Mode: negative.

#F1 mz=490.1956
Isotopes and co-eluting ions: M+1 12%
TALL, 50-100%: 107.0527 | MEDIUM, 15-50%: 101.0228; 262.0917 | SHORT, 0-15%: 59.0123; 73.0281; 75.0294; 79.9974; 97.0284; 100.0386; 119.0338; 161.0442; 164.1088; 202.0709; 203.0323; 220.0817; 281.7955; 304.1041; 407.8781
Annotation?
Candidate ion formulas, none certain: C18H36NO12S- (86% of fragment height). Fragments with one fitting formula: 73.0281 C3H5O2-, 59.0123 C2H3O2-. tR 529 s. Collision energy 30.

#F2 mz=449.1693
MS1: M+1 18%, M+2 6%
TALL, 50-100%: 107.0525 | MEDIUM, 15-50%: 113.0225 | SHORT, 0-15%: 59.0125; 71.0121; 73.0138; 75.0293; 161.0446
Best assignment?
Candidate ion formulas, none certain: C17H29N4O8S- (91% of fragment height). tR 530 s. Collision energy 30.

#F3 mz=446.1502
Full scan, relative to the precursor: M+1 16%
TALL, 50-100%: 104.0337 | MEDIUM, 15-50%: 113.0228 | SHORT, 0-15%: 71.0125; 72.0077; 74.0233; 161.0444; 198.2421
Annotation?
Best ion formula, uncertain: C15H28NO14-. tR 530 s. Collision energy 30.
Assigned peaks: 71.0125 C3H3O2-; 72.0077 C2H2NO2-; 74.0233 C2H4NO2-; 104.0337 C3H6NO3-; 113.0228 C5H5O3-; 161.0444 C6H9O5-

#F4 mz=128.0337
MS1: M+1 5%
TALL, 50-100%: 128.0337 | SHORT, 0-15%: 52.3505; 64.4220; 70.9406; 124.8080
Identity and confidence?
The ion is C5H6NO3-. This ion alone may not settle the call. tR 532 s. Collision energy 30.

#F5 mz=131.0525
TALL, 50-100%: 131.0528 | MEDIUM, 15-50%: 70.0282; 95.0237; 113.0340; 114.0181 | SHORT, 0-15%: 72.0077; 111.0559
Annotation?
Best ion formula, uncertain: C6H11OS-. This ion alone may not settle the call. Much of the strong signal is not assigned to this ion. The spectrum may be mixed. tR 533 s. Collision energy 30.

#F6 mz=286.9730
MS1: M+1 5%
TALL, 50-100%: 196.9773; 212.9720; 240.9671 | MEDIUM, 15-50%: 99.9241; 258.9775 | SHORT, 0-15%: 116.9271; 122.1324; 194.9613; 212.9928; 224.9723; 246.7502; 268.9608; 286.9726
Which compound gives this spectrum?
Reads as inorganic or metal-containing ion. tR 534 s. Collision energy 30.

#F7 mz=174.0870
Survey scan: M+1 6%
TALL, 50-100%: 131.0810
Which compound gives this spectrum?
C6H12N3O3-; most likely C6H13N3O3 as [M-H]-. No structure assigned. A better scan would help confirm this. tR 537 s. Collision energy 30.
Assigned peaks: 131.0810 C5H11N2O2- loss of HNCO
Ranked candidates for C6H13N3O3 [M-H]-: Citrulline, NC(=O)NCCCC(N)C(=O)O (0.28); 5-amino-2-(carbamoylamino)pentanoic acid, NCCCC(NC(N)=O)C(=O)O (0.03); not listed (0.69)

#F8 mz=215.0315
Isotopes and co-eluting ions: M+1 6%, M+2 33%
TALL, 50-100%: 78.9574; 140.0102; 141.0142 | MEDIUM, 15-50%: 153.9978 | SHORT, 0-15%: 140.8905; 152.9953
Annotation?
Best ion formula, uncertain: C5H12O7P-. tR 538 s. Collision energy 30.

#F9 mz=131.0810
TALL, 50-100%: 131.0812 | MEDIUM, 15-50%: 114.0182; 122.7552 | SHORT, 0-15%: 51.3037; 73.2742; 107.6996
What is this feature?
Best ion formula, uncertain: C5H11N2O2-. A better scan would help confirm this. The spectrum may be mixed. tR 538 s. Collision energy 30.

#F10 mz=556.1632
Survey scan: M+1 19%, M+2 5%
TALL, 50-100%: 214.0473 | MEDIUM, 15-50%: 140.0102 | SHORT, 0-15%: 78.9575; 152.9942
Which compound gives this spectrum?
Candidate ion formulas, none certain: C17H35NO17P- (100% of fragment height). tR 538 s. Collision energy 30.

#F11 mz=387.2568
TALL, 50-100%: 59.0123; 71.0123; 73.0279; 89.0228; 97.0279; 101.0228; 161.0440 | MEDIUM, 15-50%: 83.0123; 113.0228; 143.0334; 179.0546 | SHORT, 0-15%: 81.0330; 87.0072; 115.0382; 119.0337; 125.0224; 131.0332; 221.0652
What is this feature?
Fragments with one fitting formula: 89.0228 C3H5O3-, 87.0072 C3H3O3-, 73.0279 C3H5O2-, 71.0123 C3H3O2-, 59.0123 C2H3O2-. Commonly read as 89.0228 (lactate), though other structures fit. tR 540 s. Collision energy 30.

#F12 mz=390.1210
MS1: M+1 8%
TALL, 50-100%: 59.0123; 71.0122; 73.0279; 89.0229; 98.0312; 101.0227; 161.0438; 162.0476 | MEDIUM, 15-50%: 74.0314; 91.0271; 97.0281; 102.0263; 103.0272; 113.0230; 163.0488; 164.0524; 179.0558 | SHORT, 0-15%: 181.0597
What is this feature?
Fragments with one fitting formula: 113.0230 C5H5O3-, 89.0229 C3H5O3-, 73.0279 C3H5O2-, 71.0122 C3H3O2-, 59.0123 C2H3O2-. Commonly read as 113.0230 (hexuronic acid or hexose fragment), 89.0229 (lactate), though other structures fit. tR 540 s. Collision energy 30.

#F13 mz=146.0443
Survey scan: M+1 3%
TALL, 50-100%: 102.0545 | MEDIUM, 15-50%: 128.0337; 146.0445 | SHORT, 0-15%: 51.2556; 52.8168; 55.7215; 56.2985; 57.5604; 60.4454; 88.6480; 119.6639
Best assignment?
C5H9NO4, seen as [M-H]-; assigned to glutamic acid, NC(CCC(=O)O)C(=O)O. tR 541 s. Collision energy 30.
Assigned peaks: 102.0545 C4H8NO2- loss of CO2; 128.0337 C5H6NO3- loss of H2O; 146.0445 C5H8NO4- (precursor)
Ranked candidates for C5H9NO4 [M-H]-: glutamic acid, NC(CCC(=O)O)C(=O)O (0.96); not listed (0.04)

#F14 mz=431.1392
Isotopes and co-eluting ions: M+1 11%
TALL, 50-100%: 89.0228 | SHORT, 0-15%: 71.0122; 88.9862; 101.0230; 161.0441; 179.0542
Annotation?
C15H27O14-; most likely C13H24O12 as [M+CH3COO]-. No structure assigned. This ion alone may not settle the call. tR 542 s. Collision energy 30.
Assigned peaks: 71.0122 C3H3O2-; 88.9862 C2HO4-; 89.0228 C3H5O3-; 101.0230 C4H5O3-; 161.0441 C6H9O5-

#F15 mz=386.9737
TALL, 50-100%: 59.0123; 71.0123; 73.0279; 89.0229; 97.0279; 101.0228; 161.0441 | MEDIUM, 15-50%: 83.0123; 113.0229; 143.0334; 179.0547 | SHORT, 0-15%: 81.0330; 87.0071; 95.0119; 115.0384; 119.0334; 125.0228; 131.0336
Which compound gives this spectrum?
Fragments with one fitting formula: 89.0229 C3H5O3-, 87.0071 C3H3O3-, 73.0279 C3H5O2-, 71.0123 C3H3O2-, 59.0123 C2H3O2-. Commonly read as 89.0229 (lactate), though other structures fit. The spectrum may be mixed. tR 544 s. Collision energy 30.

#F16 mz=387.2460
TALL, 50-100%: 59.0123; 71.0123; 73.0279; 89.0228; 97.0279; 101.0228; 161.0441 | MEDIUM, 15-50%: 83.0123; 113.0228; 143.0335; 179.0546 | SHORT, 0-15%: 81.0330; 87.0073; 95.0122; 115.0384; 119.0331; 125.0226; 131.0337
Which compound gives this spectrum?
Fragments with one fitting formula: 89.0228 C3H5O3-, 87.0073 C3H3O3-, 73.0279 C3H5O2-, 71.0123 C3H3O2-, 59.0123 C2H3O2-. Commonly read as 89.0228 (lactate), though other structures fit. The spectrum may be mixed. tR 544 s. Collision energy 30.

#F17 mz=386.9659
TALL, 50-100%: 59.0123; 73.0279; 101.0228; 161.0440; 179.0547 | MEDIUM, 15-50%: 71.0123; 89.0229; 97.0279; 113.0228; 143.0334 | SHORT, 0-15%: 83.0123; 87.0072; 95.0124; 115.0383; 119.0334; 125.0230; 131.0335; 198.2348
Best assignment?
Fragments with one fitting formula: 89.0229 C3H5O3-, 73.0279 C3H5O2-, 71.0123 C3H3O2-, 59.0123 C2H3O2-. Commonly read as 89.0229 (lactate), though other structures fit. tR 545 s. Collision energy 30.

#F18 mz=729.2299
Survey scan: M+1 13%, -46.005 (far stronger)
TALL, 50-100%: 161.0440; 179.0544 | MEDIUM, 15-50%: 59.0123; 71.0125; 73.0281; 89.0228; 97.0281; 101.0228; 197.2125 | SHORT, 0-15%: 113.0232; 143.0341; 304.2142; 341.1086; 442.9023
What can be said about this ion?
Fragments with one fitting formula: 113.0232 C5H5O3-, 89.0228 C3H5O3-, 73.0281 C3H5O2-, 71.0125 C3H3O2-, 59.0123 C2H3O2-. Commonly read as 89.0228 (lactate), though other structures fit. tR 546 s. Collision energy 30.

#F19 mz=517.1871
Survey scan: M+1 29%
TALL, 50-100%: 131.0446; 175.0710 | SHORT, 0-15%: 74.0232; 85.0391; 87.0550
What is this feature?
Fragments with one fitting formula: 87.0550 C3H7N2O-, 85.0391 C3H5N2O-, 74.0232 C2H4NO2-. tR 546 s. Collision energy 30.

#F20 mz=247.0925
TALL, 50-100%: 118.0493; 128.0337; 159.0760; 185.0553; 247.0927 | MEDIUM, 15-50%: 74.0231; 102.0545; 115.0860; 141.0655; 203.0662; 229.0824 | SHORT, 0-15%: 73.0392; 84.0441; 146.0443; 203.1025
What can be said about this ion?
Tentatively Thr-Glu, CC(O)C(N)C(=O)NC(CCC(=O)O)C(=O)O or a related isomer (C9H16N2O6, [M-H]-). tR 547 s. Collision energy 30.
Assigned peaks: 73.0392 C2H5N2O- loss of C7H10O5; 74.0231 C2H4NO2- loss of C7H11NO4; 102.0545 C4H8NO2- loss of C5H7NO4; 115.0860 C5H11N2O- loss of C4H4O5; 118.0493 C4H8NO3- loss of C5H7NO3; 128.0337 C5H6NO3- loss of C4H9NO3; 141.0655 C6H9N2O2- loss of C3H6O4; 146.0443 C5H8NO4- loss of C4H7NO2; 159.0760 C6H11N2O3- loss of C3H4O3; 185.0553 C7H9N2O4- loss of C2H6O2; 203.0662 C7H11N2O5- loss of C2H4O; 203.1025 C8H15N2O4- loss of CO2; 229.0824 C9H13N2O5- loss of H2O; 247.0927 C9H15N2O6- (precursor)
Ranked candidates for C9H16N2O6 [M-H]-: Thr-Glu, CC(O)C(N)C(=O)NC(CCC(=O)O)C(=O)O (0.66); not listed (0.34)

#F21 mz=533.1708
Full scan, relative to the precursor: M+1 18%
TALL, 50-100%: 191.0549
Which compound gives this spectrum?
Best ion formula, uncertain: C19H33O17-. tR 548 s. Collision energy 30.
Assigned peaks: 191.0549 C7H11O6-

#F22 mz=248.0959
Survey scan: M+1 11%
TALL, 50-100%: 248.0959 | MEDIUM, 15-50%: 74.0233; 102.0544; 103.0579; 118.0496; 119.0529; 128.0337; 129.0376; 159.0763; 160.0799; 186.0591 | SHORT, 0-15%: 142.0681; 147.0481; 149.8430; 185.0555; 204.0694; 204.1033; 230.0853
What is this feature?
The ion is C9H15N2O6-. The selected precursor is its M+1 isotope peak. tR 549 s. Collision energy 30.

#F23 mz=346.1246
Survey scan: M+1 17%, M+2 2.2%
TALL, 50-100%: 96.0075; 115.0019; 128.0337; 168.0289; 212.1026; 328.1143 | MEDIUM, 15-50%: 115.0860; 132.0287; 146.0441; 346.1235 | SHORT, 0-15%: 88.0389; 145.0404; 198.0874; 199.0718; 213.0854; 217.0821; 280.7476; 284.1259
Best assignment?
Candidate ion formulas, none certain: C13H20N3O8- (92% of fragment height). The first would be C13H21N3O8 as [M-H]-. If C13H20N3O8-: main product ions: 328.1143 C13H18N3O7-, 217.0821 C8H13N2O5-, 213.0854 C9H13N2O4-, 212.1026 C9H14N3O3-, 199.0718 C8H11N2O4-, 168.0289 C7H6NO4-, 146.0441 C5H8NO4-, 145.0404 C8H5N2O-, 132.0287 C4H6NO4-, 128.0337 C5H6NO3-, 115.0860 C5H11N2O-, 115.0019 C4H3O4-, 96.0075 C4H2NO2-, 88.0389 C3H6NO2-. Mass differences fit C5H7NO3 to 217.0821. tR 557 s. Collision energy 30.

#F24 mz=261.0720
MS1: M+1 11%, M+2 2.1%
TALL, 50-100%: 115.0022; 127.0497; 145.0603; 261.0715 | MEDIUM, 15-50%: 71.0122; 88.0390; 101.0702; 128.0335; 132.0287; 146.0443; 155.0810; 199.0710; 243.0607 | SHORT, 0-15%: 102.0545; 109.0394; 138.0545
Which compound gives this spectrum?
Tentatively NC(CCC(=O)O)C(=O)NC(CC(=O)O)C(=O)O or a related isomer (C9H14N2O7, [M-H]-). tR 567 s. Collision energy 30.
Assigned peaks: 71.0122 C3H3O2- loss of C6H10N2O5; 88.0390 C3H6NO2- loss of C6H7NO5; 101.0702 C4H9N2O- loss of C5H4O6; 102.0545 C4H8NO2- loss of C5H5NO5; 115.0022 C4H3O4- loss of C5H10N2O3; 127.0497 C5H7N2O2- loss of C4H6O5; 128.0335 C5H6NO3- loss of C4H7NO4; 132.0287 C4H6NO4- loss of C5H7NO3; 138.0545 C7H8NO2- loss of C2H5NO5; 145.0603 C5H9N2O3- loss of C4H4O4; 146.0443 C5H8NO4- loss of C4H5NO3; 155.0810 C7H11N2O2- loss of C2H2O5; 199.0710 C8H11N2O4- loss of CH2O3; 243.0607 C9H11N2O6- loss of H2O; 261.0715 C9H13N2O7- (precursor)
Ranked candidates for C9H14N2O7 [M-H]-: NC(CCC(=O)O)C(=O)NC(CC(=O)O)C(=O)O (0.62); Glutamylaspartate, NC(CCC(=O)NC(CC(=O)O)C(=O)O)C(=O)O (0.16); not listed (0.22)

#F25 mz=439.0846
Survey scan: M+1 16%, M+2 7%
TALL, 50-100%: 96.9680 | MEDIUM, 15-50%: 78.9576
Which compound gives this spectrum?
Best ion formula, uncertain: C12H24O15P-. tR 568 s. Collision energy 30.
Assigned peaks: 78.9576 O3P-; 96.9680 H2O4P-

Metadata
Source: Homo sapiens
MS platform: Thermo Q Exactive Plus Orbitrap
Study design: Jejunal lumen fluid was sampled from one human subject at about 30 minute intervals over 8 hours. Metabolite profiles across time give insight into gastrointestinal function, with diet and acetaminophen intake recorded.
Method: HILIC, negative mode
Material: jejunum lumen supernatant
Time: time point 17
This injection: factor: Time point 17
Title: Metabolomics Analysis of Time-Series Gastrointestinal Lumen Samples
